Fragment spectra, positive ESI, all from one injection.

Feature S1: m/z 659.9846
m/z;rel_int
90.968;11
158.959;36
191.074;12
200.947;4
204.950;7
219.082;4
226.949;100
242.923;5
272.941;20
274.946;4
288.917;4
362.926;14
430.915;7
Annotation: Likely inorganic or metal-containing ion. RT 0.6 min.

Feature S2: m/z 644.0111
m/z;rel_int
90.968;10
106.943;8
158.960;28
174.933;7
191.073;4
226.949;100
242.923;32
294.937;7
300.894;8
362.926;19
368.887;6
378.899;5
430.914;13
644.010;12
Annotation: Likely inorganic or metal-containing ion. RT 0.6 min.

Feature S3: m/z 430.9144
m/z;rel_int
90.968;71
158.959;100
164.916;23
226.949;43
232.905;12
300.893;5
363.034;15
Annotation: Likely inorganic or metal-containing ion. RT 0.6 min.

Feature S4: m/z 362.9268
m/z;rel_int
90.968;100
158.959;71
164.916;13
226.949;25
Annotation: Likely inorganic or metal-containing ion. RT 0.6 min.

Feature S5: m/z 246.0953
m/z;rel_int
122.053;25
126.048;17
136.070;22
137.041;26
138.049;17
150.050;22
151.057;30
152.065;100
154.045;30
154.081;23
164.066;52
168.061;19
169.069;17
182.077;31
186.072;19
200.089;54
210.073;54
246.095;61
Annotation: Mass differences fit 2 H2O to 210.073. No formula scored well. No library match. RT 0.9 min.

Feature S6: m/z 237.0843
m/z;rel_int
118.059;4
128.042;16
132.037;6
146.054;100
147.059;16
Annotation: Tentative formulas, best first: C9H12F3N2O2+ 0.08. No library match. RT 1.0 min.

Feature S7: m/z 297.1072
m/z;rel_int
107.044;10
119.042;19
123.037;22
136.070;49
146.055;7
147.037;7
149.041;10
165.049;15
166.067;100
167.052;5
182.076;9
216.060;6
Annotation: Tentative composition C13H17N2O6+. A better scan would help confirm this. Much of the strong signal is not assigned to this ion. RT 1.4 min.

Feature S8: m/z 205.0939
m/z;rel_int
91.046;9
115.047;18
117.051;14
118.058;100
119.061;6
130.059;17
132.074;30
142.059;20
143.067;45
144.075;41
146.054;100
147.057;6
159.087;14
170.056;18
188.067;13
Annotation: Mass differences fit NH3 to 188.067, H2O + NH3 to 170.056. No formula scored well. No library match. RT 2.8 min.

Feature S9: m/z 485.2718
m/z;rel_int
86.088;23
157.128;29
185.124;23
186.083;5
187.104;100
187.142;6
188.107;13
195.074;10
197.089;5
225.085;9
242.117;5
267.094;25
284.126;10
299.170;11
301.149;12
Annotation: The ion is C21H37N6O7+. A better scan would help confirm this. RT 3.1 min.

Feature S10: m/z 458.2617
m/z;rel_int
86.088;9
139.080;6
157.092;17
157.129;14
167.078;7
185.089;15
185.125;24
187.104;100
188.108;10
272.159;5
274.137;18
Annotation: The ion is C20H36N5O7+. A better scan would help confirm this. RT 3.2 min.

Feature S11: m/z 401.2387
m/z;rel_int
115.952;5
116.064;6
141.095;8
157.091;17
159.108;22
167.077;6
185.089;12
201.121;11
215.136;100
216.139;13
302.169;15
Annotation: Tentative composition C18H33N4O6+. A better scan would help confirm this. Much of the strong signal is not assigned to this ion. RT 3.3 min.

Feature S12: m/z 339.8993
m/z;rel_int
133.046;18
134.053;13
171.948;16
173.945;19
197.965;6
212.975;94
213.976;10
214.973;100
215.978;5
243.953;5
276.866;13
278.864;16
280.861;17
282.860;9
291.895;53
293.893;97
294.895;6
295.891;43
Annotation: Likely inorganic or metal-containing ion. RT 3.3 min.

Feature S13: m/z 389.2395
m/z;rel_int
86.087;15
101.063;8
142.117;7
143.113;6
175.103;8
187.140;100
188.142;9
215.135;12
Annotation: The ion is C17H33N4O6+. A better scan would help confirm this. Much of the strong signal is not assigned to this ion. RT 3.4 min.

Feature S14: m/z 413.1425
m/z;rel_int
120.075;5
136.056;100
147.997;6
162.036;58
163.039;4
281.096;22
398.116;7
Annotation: Tentative composition C15H21N6O8+. A better scan would help confirm this. Much of the strong signal is not assigned to this ion. RT 3.4 min.

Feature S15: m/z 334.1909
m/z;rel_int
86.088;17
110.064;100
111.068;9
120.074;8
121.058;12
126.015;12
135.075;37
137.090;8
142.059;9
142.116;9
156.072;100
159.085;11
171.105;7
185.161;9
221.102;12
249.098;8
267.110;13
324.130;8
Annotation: No formula scored well. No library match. RT 3.5 min.

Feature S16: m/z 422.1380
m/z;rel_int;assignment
212.100;5;
224.067;10;C9H10N3O4+
226.071;18;C10H12NO5+
227.072;6;
227.115;18;C11H17NO4+•
240.087;13;C11H14NO5+
241.061;4;C13H9N2O3+
241.095;23;C11H15NO5+•
242.100;7;
255.112;100;
256.114;22;
268.082;4;C12H14NO6+
273.122;7;C15H17N2O3+
283.106;25;C13H17NO6+•
301.117;44;C16H17N2O4+
302.120;9;
Annotation: C19H24N3O6S+; most likely C19H23N3O6S as [M+H]+. No structure assigned. Likely class: Carboxylic acids and derivatives. RT 3.5 min.

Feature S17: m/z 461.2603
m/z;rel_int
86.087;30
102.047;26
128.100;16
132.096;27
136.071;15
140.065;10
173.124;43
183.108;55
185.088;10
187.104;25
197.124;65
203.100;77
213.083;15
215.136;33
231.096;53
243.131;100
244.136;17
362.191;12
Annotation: The ion is C20H37N4O8+. A better scan would help confirm this. RT 3.5 min.

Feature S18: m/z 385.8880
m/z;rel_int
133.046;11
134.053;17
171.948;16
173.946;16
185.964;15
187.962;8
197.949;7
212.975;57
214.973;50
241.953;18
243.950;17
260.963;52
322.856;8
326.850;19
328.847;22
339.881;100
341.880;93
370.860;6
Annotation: Likely inorganic or metal-containing ion. RT 3.6 min.

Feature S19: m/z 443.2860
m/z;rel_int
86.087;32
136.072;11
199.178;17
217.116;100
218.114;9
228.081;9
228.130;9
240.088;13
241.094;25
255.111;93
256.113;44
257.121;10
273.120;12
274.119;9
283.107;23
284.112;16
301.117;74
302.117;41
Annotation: The ion is C21H39N4O6+. A better scan would help confirm this. RT 3.6 min.

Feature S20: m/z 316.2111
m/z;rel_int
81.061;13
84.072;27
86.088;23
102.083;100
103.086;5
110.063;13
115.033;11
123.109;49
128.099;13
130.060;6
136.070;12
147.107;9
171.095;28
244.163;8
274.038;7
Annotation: Tentative composition C16H30NO5+. A better scan would help confirm this. Much of the strong signal is not assigned to this ion. RT 3.6 min.

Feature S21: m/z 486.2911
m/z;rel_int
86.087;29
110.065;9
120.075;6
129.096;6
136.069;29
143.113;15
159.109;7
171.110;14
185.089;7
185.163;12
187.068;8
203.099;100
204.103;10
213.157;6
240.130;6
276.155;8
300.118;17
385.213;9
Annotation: Tentative composition C22H40N5O7+. A better scan would help confirm this. RT 3.8 min.

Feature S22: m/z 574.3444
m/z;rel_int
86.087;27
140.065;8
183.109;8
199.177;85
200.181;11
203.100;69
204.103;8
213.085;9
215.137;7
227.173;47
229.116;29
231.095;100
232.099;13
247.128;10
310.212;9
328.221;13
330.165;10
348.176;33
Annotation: The ion is C26H48N5O9+. A better scan would help confirm this. RT 3.9 min.

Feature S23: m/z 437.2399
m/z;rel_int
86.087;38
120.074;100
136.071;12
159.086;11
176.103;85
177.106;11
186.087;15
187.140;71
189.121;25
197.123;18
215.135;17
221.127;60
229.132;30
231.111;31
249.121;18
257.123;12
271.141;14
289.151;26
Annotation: The ion is C21H33N4O6+. A better scan would help confirm this. RT 3.9 min.

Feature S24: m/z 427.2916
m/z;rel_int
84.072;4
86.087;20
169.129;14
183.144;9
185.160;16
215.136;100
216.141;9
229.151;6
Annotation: Tentative composition C21H39N4O5+. A better scan would help confirm this. Much of the strong signal is not assigned to this ion. RT 3.9 min.

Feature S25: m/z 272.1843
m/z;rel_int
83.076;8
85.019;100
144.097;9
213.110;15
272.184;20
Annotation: Tentative composition C14H26NO4+. A better scan would help confirm this. Much of the strong signal is not assigned to this ion. RT 4.0 min.

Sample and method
Organism: Kyphosus vaigiensis
Instrument: maXis
Preparation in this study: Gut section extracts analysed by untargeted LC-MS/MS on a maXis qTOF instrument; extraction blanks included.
Treatment: Gracilaria diet
Material: gut (foregut or midgut)
Setting: farmed
Study: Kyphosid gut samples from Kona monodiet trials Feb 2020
Tags: fish, seaweed, digestion, metabolomics
